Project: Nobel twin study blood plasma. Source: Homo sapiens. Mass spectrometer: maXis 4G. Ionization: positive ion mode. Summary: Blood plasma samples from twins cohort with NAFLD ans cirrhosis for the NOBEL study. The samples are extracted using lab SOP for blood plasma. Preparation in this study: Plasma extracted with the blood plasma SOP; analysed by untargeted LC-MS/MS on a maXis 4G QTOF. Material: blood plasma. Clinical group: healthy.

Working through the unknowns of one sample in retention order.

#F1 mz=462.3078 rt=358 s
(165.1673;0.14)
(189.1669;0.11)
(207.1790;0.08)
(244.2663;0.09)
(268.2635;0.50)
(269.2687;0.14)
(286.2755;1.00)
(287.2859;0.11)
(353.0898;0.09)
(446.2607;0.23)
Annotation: Precursor loses C6H8O6 to 286.2755.

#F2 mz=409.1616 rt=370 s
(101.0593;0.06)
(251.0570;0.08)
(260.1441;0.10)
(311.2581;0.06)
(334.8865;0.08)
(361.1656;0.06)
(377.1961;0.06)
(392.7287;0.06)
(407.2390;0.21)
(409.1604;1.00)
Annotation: Best ion formula, uncertain: C22H26NaO6+. A better scan would help confirm this.

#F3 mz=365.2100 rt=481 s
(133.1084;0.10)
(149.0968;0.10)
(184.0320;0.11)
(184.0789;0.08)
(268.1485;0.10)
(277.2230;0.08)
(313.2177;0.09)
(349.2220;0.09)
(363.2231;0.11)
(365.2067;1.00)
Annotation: Not annotated.

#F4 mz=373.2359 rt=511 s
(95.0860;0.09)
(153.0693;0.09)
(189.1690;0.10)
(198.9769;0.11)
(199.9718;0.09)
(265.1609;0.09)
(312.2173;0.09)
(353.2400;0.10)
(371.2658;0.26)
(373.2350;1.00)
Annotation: Best ion formula, uncertain: C21H34NaO4+. A better scan would help confirm this.

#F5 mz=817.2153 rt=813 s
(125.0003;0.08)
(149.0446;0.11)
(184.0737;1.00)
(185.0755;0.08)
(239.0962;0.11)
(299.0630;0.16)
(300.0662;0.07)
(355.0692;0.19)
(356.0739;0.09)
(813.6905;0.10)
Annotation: By mass alone: 149.0446 C5H9O5+.

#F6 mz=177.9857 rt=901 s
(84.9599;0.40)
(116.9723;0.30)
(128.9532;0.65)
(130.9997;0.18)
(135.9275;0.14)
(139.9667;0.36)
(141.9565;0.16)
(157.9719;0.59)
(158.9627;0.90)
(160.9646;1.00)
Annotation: Likely inorganic or metal-containing ion. Estimated probability 0.65.
